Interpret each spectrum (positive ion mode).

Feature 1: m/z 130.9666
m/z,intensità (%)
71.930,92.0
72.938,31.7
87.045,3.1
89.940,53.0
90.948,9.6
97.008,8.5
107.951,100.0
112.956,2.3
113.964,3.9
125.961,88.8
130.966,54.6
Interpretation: Likely inorganic or metal-containing ion. It comes off at 2.8 min.

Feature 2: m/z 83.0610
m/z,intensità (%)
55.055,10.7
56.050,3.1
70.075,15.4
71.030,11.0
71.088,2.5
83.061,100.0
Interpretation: C4H7N2+; most likely C4H6N2 as [M+H]+. No structure assigned. It comes off at 2.8 min.

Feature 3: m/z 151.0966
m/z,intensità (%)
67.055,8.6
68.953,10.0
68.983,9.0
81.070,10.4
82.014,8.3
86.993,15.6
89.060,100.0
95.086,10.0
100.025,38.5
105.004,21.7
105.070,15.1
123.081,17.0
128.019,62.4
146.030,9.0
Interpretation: [M+H]+ of C6H14O4, probably Triethylene glycol, OCCOCCOCCO. Some main peaks are unassigned, so the spectrum may be mixed. It comes off at 2.8 min.

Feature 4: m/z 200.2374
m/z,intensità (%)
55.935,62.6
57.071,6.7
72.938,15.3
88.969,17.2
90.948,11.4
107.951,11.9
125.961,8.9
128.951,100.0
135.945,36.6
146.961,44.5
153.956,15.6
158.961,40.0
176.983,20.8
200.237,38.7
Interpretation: Tentative composition C13H30N+. This spectrum alone may not be enough to confirm it. Some main peaks are unassigned, so the spectrum may be mixed. It comes off at 2.7 min.

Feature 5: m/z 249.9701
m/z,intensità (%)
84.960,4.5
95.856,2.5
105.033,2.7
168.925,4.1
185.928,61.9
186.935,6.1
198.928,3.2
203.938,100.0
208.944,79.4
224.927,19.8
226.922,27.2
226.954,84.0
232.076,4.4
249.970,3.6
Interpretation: Likely inorganic or metal-containing ion. It comes off at 2.8 min.

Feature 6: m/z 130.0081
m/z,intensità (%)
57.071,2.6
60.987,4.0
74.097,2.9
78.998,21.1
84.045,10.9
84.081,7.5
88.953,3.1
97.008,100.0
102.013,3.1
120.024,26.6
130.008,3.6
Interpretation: Likely aluminium adduct ion: AlC3H5NO3+. It comes off at 2.8 min.

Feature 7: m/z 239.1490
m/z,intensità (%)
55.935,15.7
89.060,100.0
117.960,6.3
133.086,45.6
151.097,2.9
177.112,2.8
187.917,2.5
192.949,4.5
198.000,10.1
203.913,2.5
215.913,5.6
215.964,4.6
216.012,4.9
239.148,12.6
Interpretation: [M+H]+ of C10H22O6, probably pentaethylene glycol, OCCOCCOCCOCCOCCO. Class: Organooxygen compounds. It comes off at 2.8 min.
Possible structures for C10H22O6 [M+H]+ (probability): pentaethylene glycol, OCCOCCOCCOCCOCCO: 0.82 | other: 0.18
Peaks: 239.148 = precursor | 133.086 = C6H13O3+ from *CCOCCOCCO | 89.060 = C4H9O2+ from *CCOCCO

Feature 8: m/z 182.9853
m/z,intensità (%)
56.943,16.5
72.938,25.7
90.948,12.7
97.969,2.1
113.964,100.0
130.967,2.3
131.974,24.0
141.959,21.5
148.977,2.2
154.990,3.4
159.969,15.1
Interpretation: Likely inorganic or metal-containing ion. It comes off at 2.8 min.

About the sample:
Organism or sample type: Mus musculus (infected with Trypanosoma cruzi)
Acquired on: Q Exactive
Treatment: vehicle
Material: blood plasma
Health: acute Chagas disease
Latitude and longitude as deposited: 35.19 N, 97.44 W
Extract: methanol (100%)
Method: polar C18, positive mode, Q Exactive
Study: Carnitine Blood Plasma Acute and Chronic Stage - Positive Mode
